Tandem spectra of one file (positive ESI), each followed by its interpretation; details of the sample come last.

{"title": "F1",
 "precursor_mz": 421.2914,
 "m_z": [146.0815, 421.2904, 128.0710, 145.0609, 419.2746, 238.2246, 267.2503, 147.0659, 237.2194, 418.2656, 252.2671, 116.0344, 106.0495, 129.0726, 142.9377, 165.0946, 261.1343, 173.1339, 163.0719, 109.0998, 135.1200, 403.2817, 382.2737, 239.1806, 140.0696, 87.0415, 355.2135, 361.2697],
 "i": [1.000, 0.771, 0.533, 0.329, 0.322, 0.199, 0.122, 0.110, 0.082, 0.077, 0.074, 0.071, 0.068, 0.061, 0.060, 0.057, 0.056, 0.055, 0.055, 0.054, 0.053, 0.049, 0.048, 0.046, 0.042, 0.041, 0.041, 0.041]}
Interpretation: Low-mass fragments fit 173.1339 C13H17+, 146.0815 C6H12NO3+, 116.0344 C4H6NO3+, 106.0495 C3H8NO3+. Candidate ion formulas, none certain: C20H41N2O7+ (65% of fragment height). Retention time: 281 s.

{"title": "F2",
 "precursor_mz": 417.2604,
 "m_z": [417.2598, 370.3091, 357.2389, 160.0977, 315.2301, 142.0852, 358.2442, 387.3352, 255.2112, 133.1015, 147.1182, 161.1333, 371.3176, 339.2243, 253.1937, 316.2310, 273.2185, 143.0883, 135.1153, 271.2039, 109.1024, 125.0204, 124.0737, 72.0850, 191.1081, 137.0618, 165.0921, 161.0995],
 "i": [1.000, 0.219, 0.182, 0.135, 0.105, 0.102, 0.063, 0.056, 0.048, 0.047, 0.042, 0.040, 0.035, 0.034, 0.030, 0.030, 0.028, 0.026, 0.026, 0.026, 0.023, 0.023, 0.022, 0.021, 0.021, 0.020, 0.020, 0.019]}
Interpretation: Best ion formula, uncertain: C23H38NaO5+. Retention time: 315 s.

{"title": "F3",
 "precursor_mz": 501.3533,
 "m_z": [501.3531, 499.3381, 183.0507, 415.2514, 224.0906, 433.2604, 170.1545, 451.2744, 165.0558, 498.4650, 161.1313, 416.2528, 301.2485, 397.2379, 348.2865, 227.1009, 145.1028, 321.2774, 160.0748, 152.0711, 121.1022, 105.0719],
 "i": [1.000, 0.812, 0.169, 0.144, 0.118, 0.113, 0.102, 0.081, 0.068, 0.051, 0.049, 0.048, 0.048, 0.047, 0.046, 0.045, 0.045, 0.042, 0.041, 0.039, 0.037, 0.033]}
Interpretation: Low-mass fragments fit 145.1028 C11H13+. Candidate ion formulas, none certain: C26H49N2O7+ (71% of fragment height). Retention time: 315 s.

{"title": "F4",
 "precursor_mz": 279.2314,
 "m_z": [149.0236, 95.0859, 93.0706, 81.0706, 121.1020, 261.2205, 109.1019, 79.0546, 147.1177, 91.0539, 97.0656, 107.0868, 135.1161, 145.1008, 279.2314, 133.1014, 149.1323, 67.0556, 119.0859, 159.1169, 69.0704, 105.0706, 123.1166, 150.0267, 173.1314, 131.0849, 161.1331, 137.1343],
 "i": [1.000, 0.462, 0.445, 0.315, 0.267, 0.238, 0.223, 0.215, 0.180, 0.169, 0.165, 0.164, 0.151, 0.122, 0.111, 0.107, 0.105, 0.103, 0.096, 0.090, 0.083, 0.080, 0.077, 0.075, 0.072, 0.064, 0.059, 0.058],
 "assignment": ["", "C7H11+", "C7H9+", "C6H9+", "", "C18H29O+", "C8H13+", "C6H7+", "C11H15+", "C7H7+", "C6H9O+", "C8H11+", "", "C11H13+", "C18H31O2+ (precursor)", "C10H13+", "C11H17+", "C5H7+", "C9H11+", "", "C5H9+", "C8H9+", "C9H15+", "", "", "C10H11+", "C12H17+", "C10H17+"]}
Interpretation: Composition C18H31O2+; not identified further. Confidence 1.00. Retention time: 317 s.

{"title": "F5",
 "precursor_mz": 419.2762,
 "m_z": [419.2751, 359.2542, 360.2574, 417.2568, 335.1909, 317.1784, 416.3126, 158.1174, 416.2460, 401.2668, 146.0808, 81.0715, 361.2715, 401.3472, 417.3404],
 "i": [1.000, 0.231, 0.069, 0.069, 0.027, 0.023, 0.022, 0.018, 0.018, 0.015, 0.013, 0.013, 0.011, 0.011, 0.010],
 "assignment": ["C23H40NaO5+ (precursor)", "C21H36NaO3+", "", "", "", "", "", "", "", "C23H38NaO4+", "", "", "C21H38NaO3+", "", ""]}
Interpretation: Likely formula C23H40O5 ([M+Na]+, ion C23H40NaO5+). This scan alone may not settle the call. Confidence 0.91. Retention time: 296 s.
Chance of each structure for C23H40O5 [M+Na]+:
CCCCCC=CCC=CCCCCCCCC(=O)C(O)C(O)COC(C)=O: 0.04
C=CCCCCCCCC(OC(C)=O)C1CC(OC(C)=O)C(CCCCC)O1: 0.03
CC(=O)OCC(O)CC(=O)CCCCCCCC=CCC=CCCCCCO (in silico): 0.03
other: 0.90

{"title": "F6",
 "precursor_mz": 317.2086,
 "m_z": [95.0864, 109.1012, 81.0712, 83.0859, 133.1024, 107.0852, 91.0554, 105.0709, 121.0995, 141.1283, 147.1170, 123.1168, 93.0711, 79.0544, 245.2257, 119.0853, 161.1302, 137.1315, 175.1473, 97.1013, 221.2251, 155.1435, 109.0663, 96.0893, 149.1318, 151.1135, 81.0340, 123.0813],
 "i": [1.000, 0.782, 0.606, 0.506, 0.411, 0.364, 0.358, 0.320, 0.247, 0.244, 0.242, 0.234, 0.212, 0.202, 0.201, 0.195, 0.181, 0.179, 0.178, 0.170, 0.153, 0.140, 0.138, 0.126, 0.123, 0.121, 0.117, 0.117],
 "assignment": ["C7H11+", "C8H13+", "C6H9+", "C6H11+", "C10H13+", "C8H11+", "C7H7+", "C8H9+", "", "C9H17O+", "C11H15+", "C9H15+", "C7H9+", "C6H7+", "C18H29+", "C9H11+", "", "", "C13H19+", "C7H13+", "", "C10H19O+", "C7H9O+", "", "C11H17+", "C10H15O+", "C5H5O+", "C8H11O+"]}
Interpretation: Best ion formula, uncertain: C20H29O3+. Confidence 0.66. Retention time: 273 s.

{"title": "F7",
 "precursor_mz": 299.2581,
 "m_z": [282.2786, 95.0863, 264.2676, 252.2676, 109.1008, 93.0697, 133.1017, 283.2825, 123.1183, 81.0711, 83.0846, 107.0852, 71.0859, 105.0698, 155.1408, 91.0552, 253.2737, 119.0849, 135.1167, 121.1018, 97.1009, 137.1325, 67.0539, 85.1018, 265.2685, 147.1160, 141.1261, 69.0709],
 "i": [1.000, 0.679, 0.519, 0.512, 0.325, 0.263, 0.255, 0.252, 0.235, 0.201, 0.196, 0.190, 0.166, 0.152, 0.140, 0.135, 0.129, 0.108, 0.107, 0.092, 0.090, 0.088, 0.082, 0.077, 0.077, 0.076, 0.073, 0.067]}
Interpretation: Low-mass fragments fit 123.1183 C9H15+, 97.1009 C7H13+, 95.0863 C7H11+, 91.0552 C7H7+, 85.1018 C6H13+, 83.0846 C6H11+, 81.0711 C6H9+, 71.0859 C5H11+, 69.0709 C5H9+. Retention time: 272 s.

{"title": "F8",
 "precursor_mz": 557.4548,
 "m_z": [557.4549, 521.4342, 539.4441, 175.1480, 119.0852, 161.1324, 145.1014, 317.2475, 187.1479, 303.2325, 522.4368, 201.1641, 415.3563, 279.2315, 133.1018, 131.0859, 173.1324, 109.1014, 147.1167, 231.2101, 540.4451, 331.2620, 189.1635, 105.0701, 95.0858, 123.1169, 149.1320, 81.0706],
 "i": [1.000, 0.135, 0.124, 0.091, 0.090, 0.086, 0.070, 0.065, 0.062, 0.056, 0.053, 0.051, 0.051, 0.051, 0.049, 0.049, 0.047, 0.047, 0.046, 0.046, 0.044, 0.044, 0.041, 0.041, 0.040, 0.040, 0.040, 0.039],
 "assignment": ["C36H61O4+ (precursor)", "C36H57O2+", "C36H59O3+", "C13H19+", "C9H11+", "C12H17+", "C11H13+", "C21H33O2+", "C14H19+", "C20H31O2+", "", "C15H21+", "C28H47O2+", "C18H31O2+", "C10H13+", "C10H11+", "C13H17+", "C8H13+", "C11H15+", "C17H27+", "", "C22H35O2+", "C14H21+", "C8H9+", "C7H11+", "C9H15+", "C11H17+", "C6H9+"]}
Interpretation: Best ion formula, uncertain: C36H61O4+. This scan alone may not settle the call. Confidence 0.79. Retention time: 292 s.

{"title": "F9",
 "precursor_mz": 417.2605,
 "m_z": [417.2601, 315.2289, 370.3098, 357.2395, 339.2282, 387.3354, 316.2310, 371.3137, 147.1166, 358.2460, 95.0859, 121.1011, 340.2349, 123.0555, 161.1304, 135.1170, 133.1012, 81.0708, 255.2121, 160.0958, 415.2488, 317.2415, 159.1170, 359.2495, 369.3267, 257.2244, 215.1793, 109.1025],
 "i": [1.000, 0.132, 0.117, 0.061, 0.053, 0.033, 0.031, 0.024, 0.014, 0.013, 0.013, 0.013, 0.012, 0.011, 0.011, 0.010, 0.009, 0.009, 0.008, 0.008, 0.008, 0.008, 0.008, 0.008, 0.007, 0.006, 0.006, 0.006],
 "assignment": ["C23H38NaO5+ (precursor)", "C19H32NaO2+", "", "C21H34NaO3+", "C21H32NaO2+", "", "", "", "C11H15+", "", "C7H11+", "", "", "", "", "", "C10H13+", "C6H9+", "C19H27+", "", "", "", "C12H15+", "", "", "", "", "C8H13+"]}
Interpretation: Best ion formula, uncertain: C23H38NaO5+. Confidence 0.69. Retention time: 316 s.

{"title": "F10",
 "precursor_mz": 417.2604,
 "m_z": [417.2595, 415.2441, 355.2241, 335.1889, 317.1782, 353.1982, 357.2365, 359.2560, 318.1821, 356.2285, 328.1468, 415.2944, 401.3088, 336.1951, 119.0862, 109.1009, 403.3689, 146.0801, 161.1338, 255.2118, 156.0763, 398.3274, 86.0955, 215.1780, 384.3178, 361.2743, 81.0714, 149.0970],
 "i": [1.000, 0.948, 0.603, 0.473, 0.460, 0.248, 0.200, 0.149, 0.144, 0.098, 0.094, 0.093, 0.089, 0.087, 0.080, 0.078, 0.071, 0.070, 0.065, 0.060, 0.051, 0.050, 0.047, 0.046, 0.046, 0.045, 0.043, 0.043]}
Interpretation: Best ion formula, uncertain: C23H38NaO5+. This scan alone may not settle the call. Retention time: 291 s.

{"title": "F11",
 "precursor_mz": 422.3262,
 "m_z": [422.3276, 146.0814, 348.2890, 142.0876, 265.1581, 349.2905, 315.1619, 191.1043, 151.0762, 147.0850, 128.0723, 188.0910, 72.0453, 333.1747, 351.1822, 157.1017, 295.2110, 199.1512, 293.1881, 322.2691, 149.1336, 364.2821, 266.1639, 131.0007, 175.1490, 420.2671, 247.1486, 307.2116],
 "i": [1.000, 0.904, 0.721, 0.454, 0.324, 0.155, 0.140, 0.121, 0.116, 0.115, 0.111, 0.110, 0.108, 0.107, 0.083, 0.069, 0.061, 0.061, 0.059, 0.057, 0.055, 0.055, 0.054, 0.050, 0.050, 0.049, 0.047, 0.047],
 "assignment": ["C25H44NO4+ (precursor)", "C6H12NO3+", "C22H38NO2+", "C7H12NO2+", "", "", "", "", "C9H11O2+", "", "C6H10NO2+", "C8H14NO4+", "C3H6NO+", "", "", "C12H13+", "", "", "", "", "C11H17+", "", "", "", "C13H19+", "", "", ""]}
Interpretation: Best ion formula, uncertain: C25H44NO4+. Confidence 0.67. Retention time: 269 s.

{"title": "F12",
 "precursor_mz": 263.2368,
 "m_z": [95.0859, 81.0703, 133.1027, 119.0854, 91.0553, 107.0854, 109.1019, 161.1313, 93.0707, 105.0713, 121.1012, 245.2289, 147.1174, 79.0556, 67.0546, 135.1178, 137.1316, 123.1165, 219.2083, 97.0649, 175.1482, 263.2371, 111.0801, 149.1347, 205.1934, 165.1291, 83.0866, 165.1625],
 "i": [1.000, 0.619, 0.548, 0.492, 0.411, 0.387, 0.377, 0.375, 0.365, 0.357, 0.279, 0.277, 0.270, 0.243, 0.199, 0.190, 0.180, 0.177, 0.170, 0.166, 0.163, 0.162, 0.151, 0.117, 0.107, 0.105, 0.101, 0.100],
 "assignment": ["C7H11+", "C6H9+", "C10H13+", "C9H11+", "C7H7+", "C8H11+", "C8H13+", "", "C7H9+", "C8H9+", "", "C18H29+", "C11H15+", "C6H7+", "C5H7+", "", "C10H17+", "C9H15+", "", "C6H9O+", "C13H19+", "C18H31O+ (precursor)", "C7H11O+", "", "", "C11H17O+", "C6H11+", ""]}
Interpretation: Composition C18H31O+; not identified further. Confidence 1.00. Retention time: 308 s.

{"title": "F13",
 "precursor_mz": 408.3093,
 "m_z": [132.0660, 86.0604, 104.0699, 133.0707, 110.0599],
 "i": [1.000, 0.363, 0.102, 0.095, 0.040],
 "assignment": ["C5H10NO3+", "C4H8NO+", "C4H10NO2+", "", "C6H8NO+"]}
Interpretation: Likely formula C24H41NO4 ([M+H]+, ion C24H42NO4+). Confidence 0.77. Retention time: 279 s.

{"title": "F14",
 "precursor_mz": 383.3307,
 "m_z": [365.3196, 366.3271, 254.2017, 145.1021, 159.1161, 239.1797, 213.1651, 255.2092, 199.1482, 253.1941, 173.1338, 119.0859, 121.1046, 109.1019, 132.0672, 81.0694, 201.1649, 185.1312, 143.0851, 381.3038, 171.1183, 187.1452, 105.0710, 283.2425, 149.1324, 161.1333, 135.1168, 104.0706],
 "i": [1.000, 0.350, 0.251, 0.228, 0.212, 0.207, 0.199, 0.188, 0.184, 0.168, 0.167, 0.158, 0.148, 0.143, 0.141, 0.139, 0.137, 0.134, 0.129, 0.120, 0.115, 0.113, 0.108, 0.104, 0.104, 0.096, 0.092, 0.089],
 "assignment": ["C27H41+", "", "", "C11H13+", "C12H15+", "C18H23+", "C16H21+", "", "C15H19+", "C19H25+", "C13H17+", "C9H11+", "", "C8H13+", "", "C6H9+", "C15H21+", "", "C11H11+", "", "C13H15+", "", "C8H9+", "C21H31+", "C11H17+", "C12H17+", "", ""]}
Interpretation: Likely formula C27H46O3 ([M+H-2H2O]+, ion C27H43O+). Confidence 0.88. Retention time: 267 s.

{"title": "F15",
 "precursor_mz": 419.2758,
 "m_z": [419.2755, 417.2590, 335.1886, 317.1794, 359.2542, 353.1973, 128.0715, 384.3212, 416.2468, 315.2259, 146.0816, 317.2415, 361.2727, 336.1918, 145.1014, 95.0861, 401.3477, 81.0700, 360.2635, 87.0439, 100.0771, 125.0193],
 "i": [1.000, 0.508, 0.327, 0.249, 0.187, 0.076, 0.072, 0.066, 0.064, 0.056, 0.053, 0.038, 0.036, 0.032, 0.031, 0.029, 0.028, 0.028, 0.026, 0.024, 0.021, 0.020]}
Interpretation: Composition C23H40NaO5+; not identified further. This scan alone may not settle the call. Retention time: 295 s.

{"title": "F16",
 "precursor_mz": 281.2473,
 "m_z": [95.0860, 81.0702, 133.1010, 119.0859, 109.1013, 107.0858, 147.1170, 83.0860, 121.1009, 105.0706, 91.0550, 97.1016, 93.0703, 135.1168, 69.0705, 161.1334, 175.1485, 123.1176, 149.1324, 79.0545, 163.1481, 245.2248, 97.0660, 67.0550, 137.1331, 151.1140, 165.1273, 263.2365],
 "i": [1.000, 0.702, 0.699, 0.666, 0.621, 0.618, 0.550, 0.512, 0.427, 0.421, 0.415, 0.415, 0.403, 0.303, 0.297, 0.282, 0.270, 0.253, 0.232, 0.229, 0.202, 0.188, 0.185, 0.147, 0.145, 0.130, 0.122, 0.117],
 "assignment": ["C7H11+", "C6H9+", "C10H13+", "C9H11+", "C8H13+", "C8H11+", "C11H15+", "C6H11+", "", "C8H9+", "C7H7+", "C7H13+", "C7H9+", "", "C5H9+", "", "", "C9H15+", "C11H17+", "C6H7+", "C12H19+", "", "C6H9O+", "C5H7+", "C10H17+", "", "C11H17O+", "C18H31O+"]}
Interpretation: A weak lead: FA 18:1;O, C18H34O3, [M+H-H2O]+. Confidence 0.56. Retention time: 308 s.

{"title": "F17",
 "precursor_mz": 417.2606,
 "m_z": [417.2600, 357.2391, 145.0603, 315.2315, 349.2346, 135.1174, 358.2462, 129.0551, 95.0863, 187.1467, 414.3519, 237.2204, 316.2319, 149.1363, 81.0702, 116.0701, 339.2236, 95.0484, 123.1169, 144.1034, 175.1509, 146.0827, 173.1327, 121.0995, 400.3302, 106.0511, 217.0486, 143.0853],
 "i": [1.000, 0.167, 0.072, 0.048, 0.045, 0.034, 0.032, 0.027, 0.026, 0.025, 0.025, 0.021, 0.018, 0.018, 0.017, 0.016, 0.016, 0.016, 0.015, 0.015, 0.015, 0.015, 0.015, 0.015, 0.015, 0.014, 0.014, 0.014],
 "assignment": ["C23H38NaO5+ (precursor)", "C21H34NaO3+", "", "", "C19H34NaO4+", "", "", "C6H9O3+", "C7H11+", "", "", "", "", "", "C6H9+", "", "", "C6H7O+", "C9H15+", "", "", "", "C13H17+", "", "", "", "", "C11H11+"]}
Interpretation: Best ion formula, uncertain: C23H38NaO5+. Confidence 0.79. Retention time: 284 s.

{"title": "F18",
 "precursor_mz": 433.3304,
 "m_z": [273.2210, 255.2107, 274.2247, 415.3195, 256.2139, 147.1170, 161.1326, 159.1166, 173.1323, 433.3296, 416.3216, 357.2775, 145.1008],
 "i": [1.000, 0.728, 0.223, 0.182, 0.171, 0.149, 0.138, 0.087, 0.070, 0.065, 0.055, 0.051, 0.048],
 "assignment": ["C19H29O+", "C19H27+", "", "C27H43O3+", "", "C11H15+", "C12H17+", "C12H15+", "C13H17+", "C27H45O4+ (precursor)", "", "C24H37O2+", "C11H13+"]}
Interpretation: [M+H]+ of C27H44O4; a weak lead is Barbourgenin, CC1C2C(CC3C4CCC5CC(O)CCC5(C)C4CCC32C)OC12CCC(CO)CO2 or something close to it. Confidence 0.50. Retention time: 320 s.

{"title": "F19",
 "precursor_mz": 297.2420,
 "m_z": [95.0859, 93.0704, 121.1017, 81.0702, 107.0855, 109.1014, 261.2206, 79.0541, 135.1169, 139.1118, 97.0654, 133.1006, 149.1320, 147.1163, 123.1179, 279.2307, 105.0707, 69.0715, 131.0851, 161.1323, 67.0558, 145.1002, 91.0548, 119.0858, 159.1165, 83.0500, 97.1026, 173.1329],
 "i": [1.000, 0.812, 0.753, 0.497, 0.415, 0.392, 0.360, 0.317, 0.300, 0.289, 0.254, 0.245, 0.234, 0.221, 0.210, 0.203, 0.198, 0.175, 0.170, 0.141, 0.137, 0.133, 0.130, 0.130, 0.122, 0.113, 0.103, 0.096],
 "assignment": ["C7H11+", "C7H9+", "", "C6H9+", "C8H11+", "C8H13+", "C18H29O+", "C6H7+", "", "C9H15O+", "C6H9O+", "C10H13+", "C11H17+", "C11H15+", "C9H15+", "C18H31O2+", "C8H9+", "", "C10H11+", "C12H17+", "C5H7+", "", "C7H7+", "C9H11+", "C12H15+", "C5H7O+", "C7H13+", ""]}
Interpretation: A weak lead: FA 18:2;O, C18H32O3, [M+H]+. Confidence 0.55. Retention time: 317 s.
